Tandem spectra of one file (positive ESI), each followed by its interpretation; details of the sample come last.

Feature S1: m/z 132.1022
> [86.0967,999] = C5H12N+ (CH2O2 lost)
> [90.0552,156] = C3H8NO2+ (C3H6 lost)
> [132.1021,33] = C6H14NO2+ (precursor)
Annotation: Tentatively Leucine, CC(C)CC(N)C(=O)O or a related isomer (C6H13NO2, [M+H]+). Class: Carboxylic acids and derivatives. Estimated probability 0.55. Retention time: 0.7 min.
Ranked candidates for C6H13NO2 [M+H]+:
  55% Leucine, CC(C)CC(N)C(=O)O
  6% Isoleucine, CCC(C)C(N)C(=O)O
  39% other

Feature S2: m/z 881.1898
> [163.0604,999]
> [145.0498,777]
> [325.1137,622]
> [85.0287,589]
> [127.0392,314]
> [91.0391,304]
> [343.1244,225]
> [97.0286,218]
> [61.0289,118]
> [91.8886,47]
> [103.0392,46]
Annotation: Formula: undetermined. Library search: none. Retention time: 0.7 min.

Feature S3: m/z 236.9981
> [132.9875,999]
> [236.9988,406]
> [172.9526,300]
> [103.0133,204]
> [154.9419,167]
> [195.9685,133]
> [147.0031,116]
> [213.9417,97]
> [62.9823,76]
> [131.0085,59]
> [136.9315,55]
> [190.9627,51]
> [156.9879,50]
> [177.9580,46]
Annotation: Likely inorganic or metal-containing ion. Estimated probability 0.80. Retention time: 0.8 min.

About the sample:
Instrument: Q Exactive
Extract: methanol-water 1:1
Material: Cheese
Method: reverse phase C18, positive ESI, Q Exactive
Project: Burger ingredients common human diet
Accession: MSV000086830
